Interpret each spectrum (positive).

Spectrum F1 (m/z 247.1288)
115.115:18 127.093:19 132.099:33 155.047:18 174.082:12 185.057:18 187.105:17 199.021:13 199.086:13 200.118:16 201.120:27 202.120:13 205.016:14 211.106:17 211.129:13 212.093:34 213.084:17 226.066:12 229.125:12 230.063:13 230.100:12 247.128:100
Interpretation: Tentative composition C10H19N2O5+. A better scan would help confirm this. Retention time: 0.9 min.

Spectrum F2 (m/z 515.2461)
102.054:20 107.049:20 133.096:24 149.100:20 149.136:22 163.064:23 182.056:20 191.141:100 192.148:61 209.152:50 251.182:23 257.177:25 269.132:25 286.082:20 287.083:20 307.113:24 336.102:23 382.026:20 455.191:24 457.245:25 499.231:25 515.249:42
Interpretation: Mass differences fit C12H20O10 to 191.141. By mass alone: 133.096 C5H13N2O2+, 102.054 C4H8NO2+. Retention time: 3.3 min.

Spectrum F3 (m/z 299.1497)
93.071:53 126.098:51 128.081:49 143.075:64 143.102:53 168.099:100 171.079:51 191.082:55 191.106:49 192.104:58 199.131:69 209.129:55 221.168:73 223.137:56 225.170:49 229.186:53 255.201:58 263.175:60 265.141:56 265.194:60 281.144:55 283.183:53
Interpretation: Mass differences fit HCl to 263.175. By mass alone: 93.071 C7H9+. Retention time: 3.4 min.

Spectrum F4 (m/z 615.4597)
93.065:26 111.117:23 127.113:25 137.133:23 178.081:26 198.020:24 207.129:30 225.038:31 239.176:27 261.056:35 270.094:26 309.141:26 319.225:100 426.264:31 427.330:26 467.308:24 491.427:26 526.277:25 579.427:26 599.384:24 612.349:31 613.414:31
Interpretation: Tentative composition C31H65O11+. What was isolated is the M+2 isotope of that ion. Retention time: 5.9 min.

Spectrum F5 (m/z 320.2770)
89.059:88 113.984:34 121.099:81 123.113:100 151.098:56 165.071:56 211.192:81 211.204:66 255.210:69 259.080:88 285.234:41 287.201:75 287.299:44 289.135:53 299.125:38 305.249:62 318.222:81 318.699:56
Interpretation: Tentative composition C17H38NO4+. This ion alone may not settle the call. Some main peaks are unassigned, so the spectrum may be mixed. Retention time: 6.6 min.

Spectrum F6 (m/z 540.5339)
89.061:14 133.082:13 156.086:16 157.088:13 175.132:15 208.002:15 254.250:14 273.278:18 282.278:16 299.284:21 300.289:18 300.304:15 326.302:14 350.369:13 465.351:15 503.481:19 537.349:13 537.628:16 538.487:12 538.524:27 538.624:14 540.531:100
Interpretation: Tentative composition C34H70NO3+. A better scan would help confirm this. Retention time: 7.8 min.

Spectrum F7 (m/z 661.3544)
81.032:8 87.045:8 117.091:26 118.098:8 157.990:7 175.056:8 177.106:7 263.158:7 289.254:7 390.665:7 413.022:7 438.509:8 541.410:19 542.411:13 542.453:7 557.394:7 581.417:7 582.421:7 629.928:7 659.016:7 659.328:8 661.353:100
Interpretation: By mass alone: 118.098 C4H12N3O+, 87.045 C4H7O2+. Retention time: 7.9 min.

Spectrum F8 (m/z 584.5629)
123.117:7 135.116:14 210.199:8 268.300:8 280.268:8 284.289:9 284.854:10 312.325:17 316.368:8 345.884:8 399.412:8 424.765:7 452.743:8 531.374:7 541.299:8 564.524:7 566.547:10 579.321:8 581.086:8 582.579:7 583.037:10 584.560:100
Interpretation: Tentative composition C36H74NO4+. Retention time: 8.1 min.

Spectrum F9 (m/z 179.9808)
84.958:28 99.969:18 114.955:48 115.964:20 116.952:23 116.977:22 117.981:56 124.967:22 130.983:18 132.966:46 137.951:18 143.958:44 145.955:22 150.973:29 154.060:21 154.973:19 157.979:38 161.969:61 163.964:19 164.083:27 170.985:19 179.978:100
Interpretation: Mass differences fit H2O to 161.969, 2 H2O to 143.958, CH2O2 + H2O to 115.964. Retention time: 10.0 min.

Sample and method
Species: Homo sapiens
MS platform: maXis
Study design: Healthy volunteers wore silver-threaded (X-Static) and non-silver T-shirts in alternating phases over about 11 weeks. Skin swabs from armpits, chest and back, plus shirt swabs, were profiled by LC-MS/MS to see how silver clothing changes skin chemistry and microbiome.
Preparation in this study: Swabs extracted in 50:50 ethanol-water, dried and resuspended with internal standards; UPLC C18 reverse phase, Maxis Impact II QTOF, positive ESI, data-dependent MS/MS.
Sample: material: skin swab, chest; time: Week 9; method: reverse phase C18, positive ESI, Maxis Impact II; clinical group: healthy
Study: Lululemon clothes study
Keywords: clothes, beauty
